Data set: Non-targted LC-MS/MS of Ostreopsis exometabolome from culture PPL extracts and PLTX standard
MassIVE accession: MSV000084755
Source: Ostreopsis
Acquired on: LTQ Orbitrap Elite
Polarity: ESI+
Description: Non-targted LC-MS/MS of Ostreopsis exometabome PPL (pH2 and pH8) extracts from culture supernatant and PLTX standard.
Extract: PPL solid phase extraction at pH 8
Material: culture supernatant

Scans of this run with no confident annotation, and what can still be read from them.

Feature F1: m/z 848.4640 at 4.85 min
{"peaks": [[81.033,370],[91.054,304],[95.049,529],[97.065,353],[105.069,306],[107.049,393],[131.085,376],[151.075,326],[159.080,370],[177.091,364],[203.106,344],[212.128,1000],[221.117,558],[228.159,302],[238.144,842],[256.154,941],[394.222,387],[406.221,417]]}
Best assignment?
Small ions: 151.075 C9H11O2+, 131.085 C10H11+, 107.049 C7H7O+, 105.069 C8H9+, 97.065 C6H9O+, 95.049 C6H7O+, 91.054 C7H7+, 81.033 C5H5O+. Commonly read as 91.054 (benzyl or tropylium), though other structures fit. No confident formula. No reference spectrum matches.

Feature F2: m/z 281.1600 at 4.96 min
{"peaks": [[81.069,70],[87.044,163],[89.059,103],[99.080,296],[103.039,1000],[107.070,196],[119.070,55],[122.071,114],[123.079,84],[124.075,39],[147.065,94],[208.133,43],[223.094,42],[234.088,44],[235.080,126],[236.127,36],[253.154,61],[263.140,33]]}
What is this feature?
Small ions: 147.065 C6H11O4+, 122.071 C6H8N3+, 119.070 C5H11O3+, 107.070 C4H11O3+, 103.039 C4H7O3+, 99.080 C6H11O+, 89.059 C4H9O2+, 87.044 C4H7O2+, 81.069 C6H9+. Tentative formulas, best first: C12H25O7+ (59% of fragment height). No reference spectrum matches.

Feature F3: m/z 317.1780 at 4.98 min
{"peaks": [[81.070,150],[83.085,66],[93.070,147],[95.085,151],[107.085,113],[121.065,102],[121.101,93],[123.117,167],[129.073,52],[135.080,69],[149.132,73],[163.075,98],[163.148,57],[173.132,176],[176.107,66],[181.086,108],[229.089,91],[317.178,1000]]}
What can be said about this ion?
Small ions: 173.132 C13H17+, 163.148 C12H19+, 149.132 C11H17+, 123.117 C9H15+, 121.101 C9H13+, 107.085 C8H11+, 95.085 C7H11+, 93.070 C7H9+, 83.085 C6H11+, 81.070 C6H9+. Tentative formulas, best first: C16H29O4S+ (96% of fragment height). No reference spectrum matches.

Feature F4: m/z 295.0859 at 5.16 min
{"peaks": [[85.028,93,"C4H5O2+"],[101.023,70,"C4H5O3+"],[133.101,20],[135.066,28],[139.112,49,"C9H15O+"],[165.055,26],[175.112,63],[179.107,26],[193.122,82],[203.107,32],[210.069,23],[220.078,58],[221.117,177],[239.127,37],[246.057,34],[251.096,588,"C11H15N4OS+ (loss of CO2)"],[277.075,1000,"C12H13N4O2S+ (loss of H2O)"],[295.085,65,"C12H15N4O3S+ precursor"]]}
What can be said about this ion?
Ion C12H15N4O3S+, likely [M+H]+ of C12H14N4O3S; structure open. Estimated probability 0.88.

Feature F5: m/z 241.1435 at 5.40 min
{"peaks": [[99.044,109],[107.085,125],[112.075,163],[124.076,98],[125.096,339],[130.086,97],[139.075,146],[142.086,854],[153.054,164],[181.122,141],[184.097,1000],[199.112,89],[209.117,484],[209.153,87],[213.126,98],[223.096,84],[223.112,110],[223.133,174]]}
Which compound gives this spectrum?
Best ion formula, uncertain: C13H21O4+.

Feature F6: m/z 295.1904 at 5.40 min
{"peaks": [[57.070,83,"C4H9+"],[83.085,91,"C6H11+"],[85.028,491,"C4H5O2+"],[101.023,352,"C4H5O3+"],[121.101,83,"C9H13+"],[133.101,134,"C10H13+"],[137.060,63,"C8H9O2+"],[139.112,256,"C9H15O+"],[161.096,136,"C11H13O+"],[165.055,122,"C9H9O3+"],[175.112,371,"C12H15O+"],[179.107,135,"C11H15O2+"],[193.122,475,"C12H17O2+"],[203.106,186],[221.117,1000,"C13H17O3+ (loss of C4H10O)"],[237.109,123],[239.127,225,"C13H19O4+ (loss of C4H8)"],[249.108,90]]}
Which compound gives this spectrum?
Ion C17H27O4+, likely [M+H]+ of C17H26O4; structure open. Estimated probability 0.87.

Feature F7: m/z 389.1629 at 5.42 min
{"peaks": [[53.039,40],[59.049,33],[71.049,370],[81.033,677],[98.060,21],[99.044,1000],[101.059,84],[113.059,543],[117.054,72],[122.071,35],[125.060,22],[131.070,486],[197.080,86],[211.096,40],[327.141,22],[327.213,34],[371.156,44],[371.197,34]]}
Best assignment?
Small ions: 131.070 C6H11O3+, 117.054 C5H9O3+, 113.059 C6H9O2+, 101.059 C5H9O2+, 99.044 C5H7O2+, 81.033 C5H5O+, 71.049 C4H7O+. Tentative formulas, best first: C18H29O7S+ (80% of fragment height); C20H26N2O4P+ (84% of fragment height). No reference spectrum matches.

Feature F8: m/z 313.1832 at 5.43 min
{"peaks": [[95.085,274,"C7H11+"],[97.010,348,"C5H5S+"],[111.026,419,"C6H7S+"],[113.042,441,"C6H9S+"],[123.117,355,"C9H15+"],[125.042,242,"C7H9S+"],[131.085,275,"C10H11+"],[141.037,939,"C7H9OS+"],[145.101,388,"C11H13+"],[157.032,1000,"C7H9O2S+"],[159.047,348,"C7H11O2S+"],[181.105,328,"C11H17S+"],[201.163,287,"C15H21+"],[209.100,291,"C12H17OS+"],[235.151,276,"C15H23S+ (loss of C2H6O3)"],[249.167,396,"C16H25S+ (loss of CH2O2 + H2O)"],[295.173,609,"C17H27O2S+ (loss of H2O)"],[313.185,365,"C17H29O3S+ precursor"]]}
Annotation?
Best ion formula, uncertain: C17H29O3S+. Estimated probability 0.85.
